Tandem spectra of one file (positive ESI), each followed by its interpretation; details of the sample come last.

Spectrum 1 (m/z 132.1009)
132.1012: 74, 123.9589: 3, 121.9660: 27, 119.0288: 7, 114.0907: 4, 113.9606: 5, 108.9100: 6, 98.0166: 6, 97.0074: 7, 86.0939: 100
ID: Best ion formula, uncertain: C6H14NO2+. Elutes at 9.3 min.

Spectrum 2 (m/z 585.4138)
442.3735: 31, 441.3709: 66 [C30H49O2+], 423.3615: 100 [C30H47O+], 217.1969: 38 [C16H25+], 205.1959: 25 [C15H25+], 177.1595: 28, 175.1481: 29 [C13H19+], 161.1331: 17 [C12H17+], 145.0505: 37 [C6H9O4+], 121.0992: 26
ID: Best ion formula, uncertain: C36H57O6+. Estimated probability 0.86. Elutes at 9.4 min.

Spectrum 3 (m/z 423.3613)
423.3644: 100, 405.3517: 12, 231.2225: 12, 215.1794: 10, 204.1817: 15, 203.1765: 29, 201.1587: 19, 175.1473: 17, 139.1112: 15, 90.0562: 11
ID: Best ion formula, uncertain: C30H47O+. A better scan would help confirm this. Elutes at 9.4 min.

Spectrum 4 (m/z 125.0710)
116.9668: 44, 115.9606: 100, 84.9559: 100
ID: Best ion formula, uncertain: C6H9N2O+. A better scan would help confirm this. Elutes at 9.3 min.

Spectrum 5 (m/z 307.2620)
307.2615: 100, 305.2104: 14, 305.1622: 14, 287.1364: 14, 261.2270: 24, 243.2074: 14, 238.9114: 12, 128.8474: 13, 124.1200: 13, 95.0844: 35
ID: Best ion formula, uncertain: C20H35O2+. Much of the strong signal is not assigned to this ion. Elutes at 9.5 min.

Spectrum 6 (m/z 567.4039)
425.3667: 4, 424.3661: 24, 423.3627: 100 [C30H47O+], 203.1794: 6 [C15H23+], 201.1649: 10 [C15H21+], 177.1640: 5 [C13H21+], 159.1152: 3, 145.0477: 11 [C6H9O4+], 111.0794: 4, 95.0830: 4
ID: Best ion formula, uncertain: C36H55O5+. Likely class: Prenol lipids. Estimated probability 0.88. Elutes at 9.3 min.
Possible structures for C36H56O6 [M+H-H2O]+ (probability): CC1=C(O)C(=O)CC(OC2CC(C)(C)CC3C4=CCC5C6(C)CCC(O)C(C)(CO)C6CCC5(C)C4(C)CCC23C)O1, p=14%; not listed, p=86%

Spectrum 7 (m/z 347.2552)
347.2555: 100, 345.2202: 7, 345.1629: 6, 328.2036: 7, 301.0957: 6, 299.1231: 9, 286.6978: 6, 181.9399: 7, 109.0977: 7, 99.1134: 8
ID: Best ion formula, uncertain: C22H35O3+. A better scan would help confirm this. Elutes at 9.5 min.

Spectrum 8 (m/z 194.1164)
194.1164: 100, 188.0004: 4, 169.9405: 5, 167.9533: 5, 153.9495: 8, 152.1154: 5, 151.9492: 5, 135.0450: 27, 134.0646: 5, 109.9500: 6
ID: Ion formula C11H16NO2+; adduct and structure open. A better scan would help confirm this. Elutes at 9.3 min.

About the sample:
Organism: Mus musculus
Instrument: maXis
Preparation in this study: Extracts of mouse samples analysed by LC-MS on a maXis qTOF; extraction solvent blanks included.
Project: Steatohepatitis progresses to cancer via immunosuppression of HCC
Tags: HCC, NAFLD, NASH
